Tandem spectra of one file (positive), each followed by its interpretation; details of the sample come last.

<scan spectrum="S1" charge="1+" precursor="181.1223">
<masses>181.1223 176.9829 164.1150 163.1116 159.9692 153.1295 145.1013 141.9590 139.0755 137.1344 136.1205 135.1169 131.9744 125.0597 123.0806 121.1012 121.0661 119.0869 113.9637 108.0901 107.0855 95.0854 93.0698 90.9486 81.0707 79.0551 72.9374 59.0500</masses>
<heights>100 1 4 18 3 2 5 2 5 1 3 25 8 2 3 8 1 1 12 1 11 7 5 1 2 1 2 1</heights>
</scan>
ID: Likely Dihydroactinidiolide, CC1(C)CCCC2(C)OC(=O)C=C12 (C11H16O2, [M+H]+). Class: Benzofurans. Eluted at 234 s.
Peak formulas, by exact mass: m/z 181.1223 C11H17O2+ (precursor); m/z 163.1116 C11H15O+ (H2O lost); m/z 145.1013 C11H13+ (2 H2O lost); m/z 139.0755 C8H11O2+ (C3H6 lost); m/z 135.1169 C10H15+ (CH2O2 lost); m/z 125.0597 C7H9O2+ (C4H8 lost); m/z 123.0806 C8H11O+ (C3H6O lost); m/z 121.1012 C9H13+ (C2H4O2 lost); m/z 107.0855 C8H11+ (C3H6O2 lost); m/z 95.0854 C7H11+ (C4H6O2 lost); m/z 93.0698 C7H9+ (C4H8O2 lost); m/z 81.0707 C6H9+; m/z 79.0551 C6H7+; m/z 59.0500 C3H7O+
Ranked candidates for C11H16O2 [M+H]+: Dihydroactinidiolide, CC1(C)CCCC2(C)OC(=O)C=C12, p=81%; other, p=19%

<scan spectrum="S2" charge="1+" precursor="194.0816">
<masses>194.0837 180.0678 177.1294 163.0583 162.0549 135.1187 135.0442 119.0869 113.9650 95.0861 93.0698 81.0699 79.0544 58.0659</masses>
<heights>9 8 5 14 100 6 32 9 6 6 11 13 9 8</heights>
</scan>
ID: Ion C10H12NO3+, likely [M+H]+ of C10H11NO3; structure open. Eluted at 232 s.
Peak formulas, by exact mass: m/z 162.0549 C9H8NO2+ (CH4O lost); m/z 135.0442 C8H7O2+ (C2H5NO lost); m/z 95.0861 C7H11+ (C3HNO3 lost); m/z 93.0698 C7H9+; m/z 81.0699 C6H9+; m/z 79.0544 C6H7+; m/z 58.0659 C3H8N+

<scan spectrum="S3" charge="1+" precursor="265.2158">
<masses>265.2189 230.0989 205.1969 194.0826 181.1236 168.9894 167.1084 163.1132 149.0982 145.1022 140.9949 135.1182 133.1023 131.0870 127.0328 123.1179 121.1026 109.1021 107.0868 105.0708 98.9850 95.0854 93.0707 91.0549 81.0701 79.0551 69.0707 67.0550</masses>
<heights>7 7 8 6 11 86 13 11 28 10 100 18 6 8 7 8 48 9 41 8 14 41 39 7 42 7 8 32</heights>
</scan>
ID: Ion formula C17H29O2+; adduct and structure open. This scan alone may not settle the call. Eluted at 233 s.

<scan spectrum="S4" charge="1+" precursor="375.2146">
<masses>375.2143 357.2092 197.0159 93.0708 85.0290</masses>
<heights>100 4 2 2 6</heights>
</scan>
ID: Ion formula probably C20H32NaO5+. Eluted at 238 s.
Peak formulas, by exact mass: m/z 375.2143 C20H32NaO5+ (precursor); m/z 93.0708 C7H9+; m/z 85.0290 C4H5O2+
Ranked candidates for C20H32O5 [M+Na]+: PGI2, CCCCCC(O)C=CC1C(O)CC2OC(=CCCCC(=O)O)CC21, p=30%; other, p=70%

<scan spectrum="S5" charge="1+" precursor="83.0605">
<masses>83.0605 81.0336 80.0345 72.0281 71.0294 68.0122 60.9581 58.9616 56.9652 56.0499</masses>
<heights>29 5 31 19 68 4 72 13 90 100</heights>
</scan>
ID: Ion formula probably C4H7N2+. This spectrum alone may not be enough to confirm it. Much of the strong signal is not assigned to this ion. Eluted at 242 s.

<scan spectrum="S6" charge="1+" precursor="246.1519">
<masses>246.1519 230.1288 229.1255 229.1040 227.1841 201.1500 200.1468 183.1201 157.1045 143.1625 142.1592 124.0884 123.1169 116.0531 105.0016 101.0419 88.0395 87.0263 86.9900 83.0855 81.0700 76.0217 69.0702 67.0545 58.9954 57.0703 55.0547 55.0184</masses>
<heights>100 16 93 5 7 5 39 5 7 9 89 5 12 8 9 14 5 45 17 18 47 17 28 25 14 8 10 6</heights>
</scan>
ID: Likely 2-octyl-1,3-thiazolidine-4-carboxylic acid, CCCCCCCCC1NC(C(=O)O)CS1 (C12H23NO2S, [M+H]+). Class: Carboxylic acids and derivatives. Eluted at 229 s.
Peak formulas, by exact mass: m/z 246.1519 C12H24NO2S+ (precursor); m/z 229.1255 C12H21O2S+ (NH3 lost); m/z 200.1468 C11H22NS+ (CH2O2 lost); m/z 183.1201 C11H19S+ (CH5NO2 lost); m/z 157.1045 C9H17S+ (C3H7NO2 lost); m/z 142.1592 C9H20N+; m/z 123.1169 C9H15+; m/z 116.0531 C5H10NS+; m/z 105.0016 C3H5O2S+; m/z 101.0419 C5H9S+; m/z 88.0395 C3H6NO2+; m/z 87.0263 C4H7S+; m/z 86.9900 C3H3OS+; m/z 83.0855 C6H11+; m/z 81.0700 C6H9+; m/z 76.0217 C2H6NS+; m/z 69.0702 C5H9+; m/z 67.0545 C5H7+; m/z 58.9954 C2H3S+; m/z 57.0703 C4H9+; m/z 55.0547 C4H7+; m/z 55.0184 C3H3O+
Ranked candidates for C12H23NO2S [M+H]+: 2-octyl-1,3-thiazolidine-4-carboxylic acid, CCCCCCCCC1NC(C(=O)O)CS1, p=70%; other, p=30%

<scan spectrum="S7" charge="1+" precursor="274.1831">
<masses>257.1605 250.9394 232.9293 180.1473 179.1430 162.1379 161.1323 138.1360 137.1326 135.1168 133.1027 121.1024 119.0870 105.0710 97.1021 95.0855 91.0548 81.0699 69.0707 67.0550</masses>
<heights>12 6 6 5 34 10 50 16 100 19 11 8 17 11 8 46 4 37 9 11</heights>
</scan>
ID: Ion formula probably C14H28NO2S+. Eluted at 237 s.
Peak formulas, by exact mass: m/z 179.1430 C12H19O+ (C2H9NOS lost); m/z 161.1323 C12H17+; m/z 137.1326 C10H17+; m/z 135.1168 C10H15+; m/z 105.0710 C8H9+; m/z 97.1021 C7H13+; m/z 95.0855 C7H11+; m/z 91.0548 C7H7+; m/z 81.0699 C6H9+; m/z 69.0707 C5H9+; m/z 67.0550 C5H7+

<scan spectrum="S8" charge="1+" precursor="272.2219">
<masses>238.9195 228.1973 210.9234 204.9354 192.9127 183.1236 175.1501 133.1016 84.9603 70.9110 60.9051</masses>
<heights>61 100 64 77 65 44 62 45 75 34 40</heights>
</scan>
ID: Ion formula C15H30NO3+; adduct and structure open. Eluted at 243 s.

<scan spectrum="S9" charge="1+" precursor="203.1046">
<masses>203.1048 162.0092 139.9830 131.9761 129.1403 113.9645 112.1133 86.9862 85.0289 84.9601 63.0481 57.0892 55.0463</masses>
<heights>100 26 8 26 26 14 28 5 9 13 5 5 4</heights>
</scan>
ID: Ion formula C11H16NaO2+; adduct and structure open. This ion alone may not settle the call. Much of the strong signal is not assigned to this ion. Eluted at 236 s.

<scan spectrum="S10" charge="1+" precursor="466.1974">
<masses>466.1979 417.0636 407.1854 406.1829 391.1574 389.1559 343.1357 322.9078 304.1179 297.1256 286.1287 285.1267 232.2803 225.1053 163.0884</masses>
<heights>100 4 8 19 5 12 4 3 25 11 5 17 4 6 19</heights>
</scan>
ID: Ion formula probably C25H28N3O6+. This scan alone may not settle the call. Eluted at 230 s.

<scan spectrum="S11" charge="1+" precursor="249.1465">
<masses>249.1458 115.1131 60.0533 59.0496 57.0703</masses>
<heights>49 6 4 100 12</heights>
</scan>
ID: Ion C13H22NaO3+, likely [M+Na]+ of C13H22O3; structure open. This ion alone may not settle the call. Eluted at 242 s.
Peak formulas, by exact mass: m/z 249.1458 C13H22NaO3+ (precursor); m/z 59.0496 C3H7O+; m/z 57.0703 C4H9+

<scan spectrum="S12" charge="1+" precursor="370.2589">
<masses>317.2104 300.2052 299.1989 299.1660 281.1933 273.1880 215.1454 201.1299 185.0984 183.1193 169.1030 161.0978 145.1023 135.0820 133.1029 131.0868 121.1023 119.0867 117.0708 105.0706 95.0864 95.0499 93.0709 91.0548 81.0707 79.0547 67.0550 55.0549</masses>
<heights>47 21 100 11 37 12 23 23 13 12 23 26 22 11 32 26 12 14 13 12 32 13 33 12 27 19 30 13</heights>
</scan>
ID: Tentatively Prostaglandin E2, CCCCCC(O)C=CC1C(O)CC(=O)C1CC=CCCCC(=O)O (C20H32O5, [M+NH4]+). Class: Fatty Acyls. Eluted at 238 s.
Peak formulas, by exact mass: m/z 317.2104 C20H29O3+ (2 H2O + NH3 lost); m/z 299.1989 C20H27O2+ (H9NO3 lost); m/z 145.1023 C11H13+; m/z 121.1023 C9H13+; m/z 119.0867 C9H11+; m/z 117.0708 C9H9+; m/z 105.0706 C8H9+; m/z 95.0864 C7H11+; m/z 95.0499 C6H7O+; m/z 93.0709 C7H9+; m/z 91.0548 C7H7+; m/z 81.0707 C6H9+; m/z 79.0547 C6H7+; m/z 67.0550 C5H7+; m/z 55.0549 C4H7+
Ranked candidates for C20H32O5 [M+NH4]+: Prostaglandin E2, CCCCCC(O)C=CC1C(O)CC(=O)C1CC=CCCCC(=O)O, p=64%; CCCCCC1C(=O)CC(O)C1C=CC(O)CC=CCCCC(=O)O, p=6%; CCCCCC=CCC1C(O)CC(=O)C1C=CC(O)CCCC(=O)O, p=5%; CCCCCC=CCC(O)C=CC1C(O)CC(=O)C1CCCC(=O)O, p=5%; other, p=20%

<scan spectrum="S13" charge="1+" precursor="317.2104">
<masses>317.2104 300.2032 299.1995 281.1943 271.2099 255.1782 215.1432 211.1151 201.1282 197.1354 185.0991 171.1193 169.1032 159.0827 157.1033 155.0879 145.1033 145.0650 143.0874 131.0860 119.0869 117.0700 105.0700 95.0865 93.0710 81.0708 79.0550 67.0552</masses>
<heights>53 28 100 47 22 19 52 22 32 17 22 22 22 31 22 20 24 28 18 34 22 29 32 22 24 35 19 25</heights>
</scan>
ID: Ion formula C20H29O3+; adduct and structure open. Eluted at 238 s.

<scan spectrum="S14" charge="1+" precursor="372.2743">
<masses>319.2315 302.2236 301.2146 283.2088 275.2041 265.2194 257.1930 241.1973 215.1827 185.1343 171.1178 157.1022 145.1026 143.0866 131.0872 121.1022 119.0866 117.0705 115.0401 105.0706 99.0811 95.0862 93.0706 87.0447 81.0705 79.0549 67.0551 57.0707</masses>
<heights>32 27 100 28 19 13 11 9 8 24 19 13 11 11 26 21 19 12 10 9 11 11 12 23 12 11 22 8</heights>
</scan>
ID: [M+NH4]+ of C20H34O5; a weak lead is dinoprost, CCCCCC(O)C=CC1C(O)CC(O)C1CC=CCCCC(=O)O or something close to it. Class: Fatty Acyls. Eluted at 233 s.
Peak formulas, by exact mass: m/z 302.2236 C20H30O2+•; m/z 301.2146 C20H29O2+ (H9NO3 lost); m/z 171.1178 C13H15+; m/z 157.1022 C12H13+; m/z 143.0866 C11H11+; m/z 121.1022 C9H13+; m/z 119.0866 C9H11+; m/z 117.0705 C9H9+; m/z 105.0706 C8H9+; m/z 99.0811 C6H11O+; m/z 95.0862 C7H11+; m/z 93.0706 C7H9+; m/z 87.0447 C4H7O2+; m/z 81.0705 C6H9+; m/z 79.0549 C6H7+; m/z 67.0551 C5H7+; m/z 57.0707 C4H9+
Ranked candidates for C20H34O5 [M+NH4]+: dinoprost, CCCCCC(O)C=CC1C(O)CC(O)C1CC=CCCCC(=O)O, p=43%; 5-F2c-IsoP, CCCCCC=CCC1C(O)CC(O)C1C=CC(O)CCCC(=O)O, p=7%; CCCCCC=CC(O)C1C(O)CC(O)C1CC=CCCCC(=O)O, p=6%; CCCCCC(O)C=CC1C(O)CC2OC(CCCC(=O)O)CCC21, p=5%; other, p=39%

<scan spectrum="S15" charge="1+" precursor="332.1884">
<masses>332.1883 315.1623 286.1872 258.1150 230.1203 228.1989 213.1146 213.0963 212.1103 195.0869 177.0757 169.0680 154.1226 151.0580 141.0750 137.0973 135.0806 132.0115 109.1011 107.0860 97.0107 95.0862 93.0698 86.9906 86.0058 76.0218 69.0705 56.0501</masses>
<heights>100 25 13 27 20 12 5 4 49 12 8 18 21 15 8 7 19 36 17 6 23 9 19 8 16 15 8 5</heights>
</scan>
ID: Ion C16H30NO4S+, likely [M+H]+ of C16H29NO4S; structure open. Class: Carboxylic acids and derivatives. Eluted at 239 s.
Peak formulas, by exact mass: m/z 332.1883 C16H30NO4S+ (precursor); m/z 315.1623 C16H27O4S+ (NH3 lost); m/z 258.1150 C12H20NO3S+ (C4H10O lost); m/z 230.1203 C11H20NO2S+; m/z 212.1103 C11H18NOS+; m/z 169.0680 C9H13OS+; m/z 154.1226 C9H16NO+; m/z 151.0580 C9H11S+; m/z 135.0806 C9H11O+; m/z 132.0115 C4H6NO2S+; m/z 109.1011 C8H13+; m/z 107.0860 C8H11+; m/z 97.0107 C5H5S+; m/z 95.0862 C7H11+; m/z 93.0698 C7H9+; m/z 86.9906 C3H3OS+; m/z 86.0058 C3H4NS+; m/z 76.0218 C2H6NS+; m/z 69.0705 C5H9+; m/z 56.0501 C3H6N+
Ranked candidates for C16H29NO4S [M+H]+: CCCCOC(=O)CCCCCCCC1NC(C(=O)O)CS1 (in silico), p=15%; other, p=85%

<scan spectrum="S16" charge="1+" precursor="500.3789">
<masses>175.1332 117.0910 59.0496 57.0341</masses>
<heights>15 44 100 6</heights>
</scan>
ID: Likely PPG (8), CC(O)COC(C)COC(C)COC(C)COC(C)COC(C)COC(C)COC(C)CO (C24H50O9, [M+NH4]+). Class: Organooxygen compounds. Eluted at 237 s.
Peak formulas, by exact mass: m/z 175.1332 C9H19O3+; m/z 117.0910 C6H13O2+; m/z 59.0496 C3H7O+; m/z 57.0341 C3H5O+
Ranked candidates for C24H50O9 [M+NH4]+: PPG (8), CC(O)COC(C)COC(C)COC(C)COC(C)COC(C)COC(C)COC(C)CO, p=72%; CC(O)COC(C)COC(C)COC(C)COCC(C)OCC(C)OCC(C)OCC(C)O, p=6%; other, p=22%

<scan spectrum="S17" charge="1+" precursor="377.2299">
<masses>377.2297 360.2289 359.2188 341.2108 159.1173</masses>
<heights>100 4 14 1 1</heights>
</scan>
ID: Tentatively dinoprost, CCCCCC(O)C=CC1C(O)CC(O)C1CC=CCCCC(=O)O (C20H34O5, [M+Na]+). Class: Fatty Acyls. Eluted at 232 s.
Peak formulas, by exact mass: m/z 377.2297 C20H34NaO5+ (precursor); m/z 360.2289 C20H33NaO4+•; m/z 359.2188 C20H32NaO4+ (H2O lost); m/z 159.1173 C12H15+
Ranked candidates for C20H34O5 [M+Na]+: dinoprost, CCCCCC(O)C=CC1C(O)CC(O)C1CC=CCCCC(=O)O, p=68%; 5-F2c-IsoP, CCCCCC=CCC1C(O)CC(O)C1C=CC(O)CCCC(=O)O, p=5%; CCCCCC1C(=O)CC(O)C1C=CC(O)CCCCCCC(=O)O, p=4%; CCC(O)C=CC1C(O)CC(O)C1CC=CCCCCCCC(=O)O, p=4%; other, p=19%

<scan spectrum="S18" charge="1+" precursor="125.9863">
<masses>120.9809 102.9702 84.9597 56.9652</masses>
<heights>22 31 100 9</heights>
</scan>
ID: Reads as calcium adduct ion (CaC3H4NO2+). Eluted at 226 s.

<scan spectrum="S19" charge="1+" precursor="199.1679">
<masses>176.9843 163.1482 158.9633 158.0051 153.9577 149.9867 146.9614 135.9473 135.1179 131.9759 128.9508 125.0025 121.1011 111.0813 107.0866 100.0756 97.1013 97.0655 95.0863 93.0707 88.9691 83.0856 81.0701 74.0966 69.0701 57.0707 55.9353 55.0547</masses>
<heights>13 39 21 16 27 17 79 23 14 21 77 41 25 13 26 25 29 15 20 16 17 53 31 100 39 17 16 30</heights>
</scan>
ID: Ion formula probably C12H23O2+. This scan alone may not settle the call. Much of the strong signal is not assigned to this ion. Eluted at 242 s.

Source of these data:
Sample origin: Mus musculus
Mass spectrometer: Q-Exactive
Preparation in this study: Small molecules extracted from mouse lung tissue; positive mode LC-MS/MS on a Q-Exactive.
Setting: In chamber
Treatment: intermittent hypoxia/hypercapnia (IHH)
Genotype: LDLR knockout
Latitude and longitude as deposited: 32.84 N, 117.26 W
Medium: high-fat diet
Material: lung tissue
Method: positive mode LC-MS/MS, Q-Exactive
Time: 4 weeks
Study: Mouse Lung Tissue Extract
